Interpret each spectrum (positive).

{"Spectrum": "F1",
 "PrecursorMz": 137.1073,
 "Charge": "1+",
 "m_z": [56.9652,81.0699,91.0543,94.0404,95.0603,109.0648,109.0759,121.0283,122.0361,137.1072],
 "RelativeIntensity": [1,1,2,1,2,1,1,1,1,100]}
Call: Ion C8H13N2+, likely [M+H]+ of C8H12N2; structure open. Retention time: 28 s.

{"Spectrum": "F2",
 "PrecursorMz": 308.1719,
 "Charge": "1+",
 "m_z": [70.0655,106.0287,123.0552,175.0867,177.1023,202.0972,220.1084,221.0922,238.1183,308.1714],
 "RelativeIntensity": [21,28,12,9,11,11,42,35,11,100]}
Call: Tentative composition C14H22N5O3+. Retention time: 29 s.
Fragment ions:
  m/z 308.1714 precursor
  m/z 238.1183 C11H16N3O3+
  m/z 221.0922 C11H13N2O3+
  m/z 220.1084 C11H14N3O2+
  m/z 202.0972 C11H12N3O+
  m/z 177.1023 C10H13N2O+
  m/z 175.0867 C10H11N2O+
  m/z 123.0552 C6H7N2O+
  m/z 106.0287 C6H4NO+
  m/z 70.0655 C4H8N+

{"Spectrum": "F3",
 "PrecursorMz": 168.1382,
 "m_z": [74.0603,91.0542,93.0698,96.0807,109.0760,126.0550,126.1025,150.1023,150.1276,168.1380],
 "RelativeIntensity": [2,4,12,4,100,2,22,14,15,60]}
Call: Tentative composition C10H18NO+. Retention time: 31 s.

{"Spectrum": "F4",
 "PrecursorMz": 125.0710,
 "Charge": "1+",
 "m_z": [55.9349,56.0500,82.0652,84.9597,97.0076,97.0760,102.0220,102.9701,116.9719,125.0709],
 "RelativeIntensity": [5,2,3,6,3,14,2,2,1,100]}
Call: Ion C6H9N2O+, likely [M+H]+ of C6H8N2O; structure open. Retention time: 32 s.
Fragment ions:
  m/z 125.0709 precursor
  m/z 97.0760 C5H9N2+
  m/z 82.0652 C5H8N+
  m/z 56.0500 C3H6N+

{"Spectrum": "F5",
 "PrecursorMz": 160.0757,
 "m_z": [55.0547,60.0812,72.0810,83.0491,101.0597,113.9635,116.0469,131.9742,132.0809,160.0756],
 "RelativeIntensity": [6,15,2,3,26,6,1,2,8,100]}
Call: Ion C10H10NO+, likely [M+H]+ of C10H9NO; structure open. Retention time: 32 s.

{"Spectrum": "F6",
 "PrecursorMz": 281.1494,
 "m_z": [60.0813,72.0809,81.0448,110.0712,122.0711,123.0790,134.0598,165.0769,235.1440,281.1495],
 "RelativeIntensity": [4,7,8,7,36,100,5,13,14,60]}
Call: Ion formula C14H21N2O4+; adduct and structure open. This scan alone may not settle the call. Retention time: 33 s.

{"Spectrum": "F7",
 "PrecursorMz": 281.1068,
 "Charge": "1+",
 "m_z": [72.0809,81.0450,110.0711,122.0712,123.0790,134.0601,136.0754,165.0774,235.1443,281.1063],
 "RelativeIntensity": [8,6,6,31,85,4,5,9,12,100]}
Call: Tentatively Cc1ncc(Cn2c(C)c(CCO)sc2=O)c(N)n1 (C12H16N4O2S, [M+H]+). Retention time: 35 s.
Possible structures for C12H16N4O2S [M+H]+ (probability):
  Cc1ncc(Cn2c(C)c(CCO)sc2=O)c(N)n1, p=64%
  not listed, p=36%
Fragment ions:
  m/z 281.1063 precursor
  m/z 165.0774 C7H9N4O+
  m/z 136.0754 C8H10NO+
  m/z 134.0601 C8H8NO+
  m/z 123.0790 C6H9N3+•
  m/z 122.0712 C6H8N3+
  m/z 110.0711 C5H8N3+
  m/z 81.0450 C4H5N2+
  m/z 72.0809 C4H10N+

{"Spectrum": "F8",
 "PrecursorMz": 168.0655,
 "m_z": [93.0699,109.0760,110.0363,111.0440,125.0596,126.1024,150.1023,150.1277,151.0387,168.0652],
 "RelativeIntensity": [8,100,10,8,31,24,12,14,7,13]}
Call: Tentative composition C8H10NO3+. Some main peaks are unassigned, so the spectrum may be mixed. Retention time: 37 s.

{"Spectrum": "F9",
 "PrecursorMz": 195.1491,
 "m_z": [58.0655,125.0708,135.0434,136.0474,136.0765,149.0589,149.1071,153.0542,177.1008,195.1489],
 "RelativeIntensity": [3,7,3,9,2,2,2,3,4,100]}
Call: Tentative composition C11H19N2O+. Retention time: 37 s.

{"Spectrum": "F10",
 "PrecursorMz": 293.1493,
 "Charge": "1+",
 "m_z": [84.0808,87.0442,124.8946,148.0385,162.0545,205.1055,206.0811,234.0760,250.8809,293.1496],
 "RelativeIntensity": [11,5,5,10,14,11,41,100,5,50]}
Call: Ion C15H21N2O4+, likely [M]+ of C15H21N2O4; structure open. This scan alone may not settle the call. Retention time: 37 s.
Possible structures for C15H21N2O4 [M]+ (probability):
  C[N+](C)(C)CCOC(=O)CC1(O)C(=O)Nc2ccccc21 (in silico), p=16%
  not listed, p=84%
Fragment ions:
  m/z 293.1496 precursor
  m/z 234.0760 C12H12NO4+
  m/z 206.0811 C11H12NO3+
  m/z 162.0545 C9H8NO2+
  m/z 148.0385 C8H6NO2+
  m/z 87.0442 C4H7O2+
  m/z 84.0808 C5H10N+

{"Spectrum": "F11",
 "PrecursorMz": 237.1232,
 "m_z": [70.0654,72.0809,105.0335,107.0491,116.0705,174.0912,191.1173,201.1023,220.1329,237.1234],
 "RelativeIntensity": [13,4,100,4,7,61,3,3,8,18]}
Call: Tentatively n5-benzoylornithine, NC(CCCNC(=O)c1ccccc1)C(=O)O (C12H16N2O3, [M+H]+). Likely class: Carboxylic acids and derivatives. Retention time: 38 s.
Possible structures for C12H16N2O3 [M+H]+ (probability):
  n5-benzoylornithine, NC(CCCNC(=O)c1ccccc1)C(=O)O, p=66%
  5-amino-2-benzamidopentanoic acid, NCCCC(NC(=O)c1ccccc1)C(=O)O, p=7%
  not listed, p=27%
Fragment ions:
  m/z 237.1234 precursor
  m/z 174.0912 C11H12NO+
  m/z 116.0705 C5H10NO2+
  m/z 107.0491 C7H7O+
  m/z 105.0335 C7H5O+
  m/z 72.0809 C4H10N+
  m/z 70.0654 C4H8N+

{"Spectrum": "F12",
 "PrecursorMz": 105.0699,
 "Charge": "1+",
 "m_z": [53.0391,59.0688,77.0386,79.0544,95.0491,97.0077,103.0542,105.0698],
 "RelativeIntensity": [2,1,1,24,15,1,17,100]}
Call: Ion formula C8H9+; adduct and structure open. Retention time: 38 s.

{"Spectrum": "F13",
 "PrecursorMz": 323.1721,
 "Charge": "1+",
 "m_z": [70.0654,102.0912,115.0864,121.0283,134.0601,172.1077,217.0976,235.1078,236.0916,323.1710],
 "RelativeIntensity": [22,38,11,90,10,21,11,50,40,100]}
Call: Ion C15H23N4O4+, likely [M+H]+ of C15H22N4O4; structure open. Retention time: 39 s.
Fragment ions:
  m/z 323.1710 precursor
  m/z 236.0916 C12H14NO4+
  m/z 235.1078 C12H15N2O3+
  m/z 217.0976 C12H13N2O2+
  m/z 172.1077 C7H14N3O2+
  m/z 134.0601 C8H8NO+
  m/z 121.0283 C7H5O2+
  m/z 115.0864 C5H11N2O+
  m/z 102.0912 C5H12NO+
  m/z 70.0654 C4H8N+

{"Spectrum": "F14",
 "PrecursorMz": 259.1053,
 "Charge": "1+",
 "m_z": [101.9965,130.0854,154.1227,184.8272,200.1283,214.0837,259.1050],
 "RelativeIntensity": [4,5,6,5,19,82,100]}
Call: Tentative composition C12H16N2NaO3+. Retention time: 40 s.
Possible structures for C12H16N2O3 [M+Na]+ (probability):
  beta-Ala-Phe, NCCC(=O)NC(Cc1ccccc1)C(=O)O, p=11%
  5-amino-2-benzamidopentanoic acid, NCCCC(NC(=O)c1ccccc1)C(=O)O, p=6%
  not listed, p=83%
Fragment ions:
  m/z 259.1050 precursor
  m/z 214.0837 C11H13NNaO2+
  m/z 154.1227 C9H16NO+
  m/z 130.0854 C6H12NO2+

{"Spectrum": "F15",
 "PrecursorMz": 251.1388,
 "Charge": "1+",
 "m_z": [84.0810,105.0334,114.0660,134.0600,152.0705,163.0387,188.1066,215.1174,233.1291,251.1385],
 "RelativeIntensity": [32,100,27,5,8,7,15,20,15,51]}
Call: Tentatively 6-amino-2-benzamidohexanoic acid, NCCCCC(NC(=O)c1ccccc1)C(=O)O (C13H18N2O3, [M+H]+). Retention time: 41 s.
Possible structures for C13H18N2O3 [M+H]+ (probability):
  6-amino-2-benzamidohexanoic acid, NCCCCC(NC(=O)c1ccccc1)C(=O)O, p=59%
  2-amino-6-(phenylformamido)hexanoic acid, NC(CCCCNC(=O)c1ccccc1)C(=O)O, p=4%
  not listed, p=37%
Fragment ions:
  m/z 251.1385 precursor
  m/z 233.1291 C13H17N2O2+
  m/z 215.1174 C13H15N2O+
  m/z 188.1066 C12H14NO+
  m/z 163.0387 C9H7O3+
  m/z 152.0705 C8H10NO2+
  m/z 134.0600 C8H8NO+
  m/z 105.0334 C7H5O+
  m/z 84.0810 C5H10N+

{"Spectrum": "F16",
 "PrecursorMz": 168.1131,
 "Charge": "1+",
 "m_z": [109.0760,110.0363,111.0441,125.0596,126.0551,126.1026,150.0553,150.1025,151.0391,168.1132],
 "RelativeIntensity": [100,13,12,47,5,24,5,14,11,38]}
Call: Ion C8H14N3O+, likely [M+H]+ of C8H13N3O; structure open. Retention time: 42 s.
Fragment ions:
  m/z 168.1132 precursor
  m/z 150.1025 C8H12N3+
  m/z 126.1026 C6H12N3+
  m/z 109.0760 C6H9N2+

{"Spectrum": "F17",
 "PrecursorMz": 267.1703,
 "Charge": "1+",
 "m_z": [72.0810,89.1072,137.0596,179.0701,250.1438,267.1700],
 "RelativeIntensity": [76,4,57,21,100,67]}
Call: Tentatively COc1cc(CCC(=O)NCCCCN)ccc1O (C14H22N2O3, [M+H]+). Likely class: Phenols. Retention time: 43 s.
Possible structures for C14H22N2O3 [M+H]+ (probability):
  COc1cc(CCC(=O)NCCCCN)ccc1O, p=69%
  not listed, p=31%
Fragment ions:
  m/z 267.1700 precursor
  m/z 250.1438 C14H20NO3+
  m/z 179.0701 C10H11O3+
  m/z 137.0596 C8H9O2+
  m/z 72.0810 C4H10N+

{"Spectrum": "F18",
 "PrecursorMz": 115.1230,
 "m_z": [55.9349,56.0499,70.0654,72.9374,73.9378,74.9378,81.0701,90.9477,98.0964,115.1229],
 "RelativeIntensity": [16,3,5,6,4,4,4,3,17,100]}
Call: Ion C6H15N2+, likely [M+H]+ of C6H14N2; structure open. Retention time: 44 s.

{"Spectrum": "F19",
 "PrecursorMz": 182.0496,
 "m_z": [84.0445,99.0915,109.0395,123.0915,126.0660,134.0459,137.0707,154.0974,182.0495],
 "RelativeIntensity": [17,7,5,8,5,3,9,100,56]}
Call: Low-mass fragments fit 137.0707 C7H9N2O+, 109.0395 C5H5N2O+. Retention time: 44 s.

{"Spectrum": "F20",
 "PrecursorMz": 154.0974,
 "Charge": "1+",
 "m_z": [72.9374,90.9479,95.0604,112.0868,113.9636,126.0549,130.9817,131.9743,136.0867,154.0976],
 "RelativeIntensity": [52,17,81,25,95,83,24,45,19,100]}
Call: Ion C7H12N3O+, likely [M+H]+ of C7H11N3O; structure open. Retention time: 45 s.

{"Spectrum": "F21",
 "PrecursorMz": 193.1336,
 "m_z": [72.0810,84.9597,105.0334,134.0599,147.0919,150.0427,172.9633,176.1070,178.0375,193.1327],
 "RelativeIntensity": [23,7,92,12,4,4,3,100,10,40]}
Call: Tentatively Aminobutyl benzamide, NCCCCNC(=O)c1ccccc1 (C11H16N2O, [M+H]+). Likely class: Benzene and substituted derivatives. Retention time: 46 s.
Possible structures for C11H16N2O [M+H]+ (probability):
  Aminobutyl benzamide, NCCCCNC(=O)c1ccccc1, p=67%
  not listed, p=33%
Fragment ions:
  m/z 193.1327 precursor
  m/z 176.1070 C11H14NO+
  m/z 134.0599 C8H8NO+
  m/z 105.0334 C7H5O+
  m/z 72.0810 C4H10N+

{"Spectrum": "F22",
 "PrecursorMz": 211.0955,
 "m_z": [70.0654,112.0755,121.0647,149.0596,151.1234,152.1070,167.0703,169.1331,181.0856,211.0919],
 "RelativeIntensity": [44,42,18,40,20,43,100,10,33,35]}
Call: Mass differences fit CH2O to 181.0856. Low-mass fragments fit 167.0703 C9H11O3+, 121.0647 C8H9O+, 70.0654 C4H8N+. Often a marker: 70.0654 (proline immonium); isomers are possible. Retention time: 47 s.

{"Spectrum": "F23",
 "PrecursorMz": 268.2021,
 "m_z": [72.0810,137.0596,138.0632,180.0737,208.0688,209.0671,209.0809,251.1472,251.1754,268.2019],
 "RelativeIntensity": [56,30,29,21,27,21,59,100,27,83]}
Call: Ion formula C14H26N3O2+; adduct and structure open. This scan alone may not settle the call. Retention time: 47 s.

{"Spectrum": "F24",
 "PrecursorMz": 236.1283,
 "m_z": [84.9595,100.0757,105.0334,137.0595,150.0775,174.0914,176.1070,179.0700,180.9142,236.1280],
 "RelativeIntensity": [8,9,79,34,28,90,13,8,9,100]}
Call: Ion C13H18NO3+, likely [M+H]+ of C13H17NO3; structure open. Retention time: 49 s.
Possible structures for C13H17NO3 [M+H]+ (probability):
  O=C(c1ccccc1)C(O)CN1CCOCC1 (in silico), p=7%
  methyl (2S)-2-benzamidopentanoate, CCCC(NC(=O)c1ccccc1)C(=O)OC, p=7%
  not listed, p=86%
Fragment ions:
  m/z 236.1280 precursor
  m/z 179.0700 C10H11O3+
  m/z 176.1070 C11H14NO+
  m/z 174.0914 C11H12NO+
  m/z 137.0595 C8H9O2+
  m/z 105.0334 C7H5O+
  m/z 100.0757 C5H10NO+

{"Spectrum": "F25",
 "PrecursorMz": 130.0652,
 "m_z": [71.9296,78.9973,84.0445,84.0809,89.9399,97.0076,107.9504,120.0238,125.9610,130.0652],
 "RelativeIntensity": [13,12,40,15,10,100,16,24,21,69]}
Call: Tentative composition C9H8N+. Some main peaks are unassigned, so the spectrum may be mixed. Retention time: 49 s.

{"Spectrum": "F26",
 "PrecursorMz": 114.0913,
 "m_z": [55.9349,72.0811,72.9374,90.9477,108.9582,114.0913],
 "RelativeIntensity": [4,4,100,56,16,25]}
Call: Tentative composition C6H12NO+. Some main peaks are unassigned, so the spectrum may be mixed. Retention time: 51 s.

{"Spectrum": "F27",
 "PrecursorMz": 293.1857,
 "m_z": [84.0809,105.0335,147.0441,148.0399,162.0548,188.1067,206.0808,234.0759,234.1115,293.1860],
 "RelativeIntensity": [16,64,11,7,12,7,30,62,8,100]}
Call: Ion C16H25N2O3+, likely [M]+ of C16H25N2O3; structure open. Retention time: 51 s.
Possible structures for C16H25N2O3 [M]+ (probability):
  C[N+](C)(C)CCCCC(NC(=O)c1ccccc1)C(=O)O (in silico), p=18%
  not listed, p=82%
Fragment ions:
  m/z 293.1860 precursor
  m/z 234.1115 C13H16NO3+
  m/z 206.0808 C11H12NO3+
  m/z 188.1067 C12H14NO+
  m/z 162.0548 C9H8NO2+
  m/z 148.0399 C8H6NO2+
  m/z 147.0441 C9H7O2+
  m/z 105.0335 C7H5O+
  m/z 84.0809 C5H10N+

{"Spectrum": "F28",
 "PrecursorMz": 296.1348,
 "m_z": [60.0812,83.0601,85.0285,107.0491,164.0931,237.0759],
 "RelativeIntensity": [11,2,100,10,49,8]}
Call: Tentatively N6,N6-Dimethyladenosine, CN(C)c1ncnc2c1ncn2C1OC(CO)C(O)C1O or a related isomer (C12H17N5O4, [M+H]+). Retention time: 52 s.
Possible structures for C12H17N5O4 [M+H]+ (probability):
  N6,N6-Dimethyladenosine, CN(C)c1ncnc2c1ncn2C1OC(CO)C(O)C1O, p=28%
  not listed, p=72%
Fragment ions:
  m/z 164.0931 C7H10N5+
  m/z 107.0491 C7H7O+
  m/z 85.0285 C4H5O2+
  m/z 60.0812 C3H10N+

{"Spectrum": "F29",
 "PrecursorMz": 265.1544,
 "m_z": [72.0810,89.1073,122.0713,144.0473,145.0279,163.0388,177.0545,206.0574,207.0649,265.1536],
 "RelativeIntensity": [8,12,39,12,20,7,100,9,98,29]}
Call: [M+H]+ of C14H20N2O3, probably Feruloylputrescine, COc1cc(C=CC(=O)NCCCCN)ccc1O. Retention time: 52 s.

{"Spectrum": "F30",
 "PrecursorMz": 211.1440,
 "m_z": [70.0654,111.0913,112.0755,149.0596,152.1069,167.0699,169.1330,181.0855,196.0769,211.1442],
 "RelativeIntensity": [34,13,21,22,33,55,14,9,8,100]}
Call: Ion C11H19N2O2+, likely [M+H]+ of C11H18N2O2; structure open. Retention time: 53 s.
Fragment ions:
  m/z 211.1442 precursor
  m/z 169.1330 C9H17N2O+
  m/z 152.1069 C9H14NO+
  m/z 112.0755 C6H10NO+
  m/z 111.0913 C6H11N2+
  m/z 70.0654 C4H8N+

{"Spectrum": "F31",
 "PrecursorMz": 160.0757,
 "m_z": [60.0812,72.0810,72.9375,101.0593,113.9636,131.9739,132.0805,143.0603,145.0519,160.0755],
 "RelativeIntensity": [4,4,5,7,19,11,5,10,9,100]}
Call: Ion formula C10H10NO+; adduct and structure open. This scan alone may not settle the call. Retention time: 56 s.

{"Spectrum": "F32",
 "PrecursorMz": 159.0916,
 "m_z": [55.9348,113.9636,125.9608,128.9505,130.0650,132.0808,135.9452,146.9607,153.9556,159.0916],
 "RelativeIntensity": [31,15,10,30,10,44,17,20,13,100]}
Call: Ion formula C10H11N2+; adduct and structure open. Retention time: 56 s.

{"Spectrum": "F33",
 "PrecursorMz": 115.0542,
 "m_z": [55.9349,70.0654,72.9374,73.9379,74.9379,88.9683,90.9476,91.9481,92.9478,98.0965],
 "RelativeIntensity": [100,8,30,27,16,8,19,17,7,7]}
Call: Likely inorganic or metal-containing ion. Retention time: 59 s.

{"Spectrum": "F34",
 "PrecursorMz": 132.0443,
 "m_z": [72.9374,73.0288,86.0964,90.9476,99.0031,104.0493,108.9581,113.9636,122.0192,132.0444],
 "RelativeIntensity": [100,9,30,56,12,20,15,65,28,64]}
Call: Ion formula C8H6NO+; adduct and structure open. Another ion of the same compound would help confirm this. Some main peaks are unassigned, so the spectrum may be mixed. Retention time: 59 s.

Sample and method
Source given for the study: environmental samples
Acquired on: Q Exactive
Sample: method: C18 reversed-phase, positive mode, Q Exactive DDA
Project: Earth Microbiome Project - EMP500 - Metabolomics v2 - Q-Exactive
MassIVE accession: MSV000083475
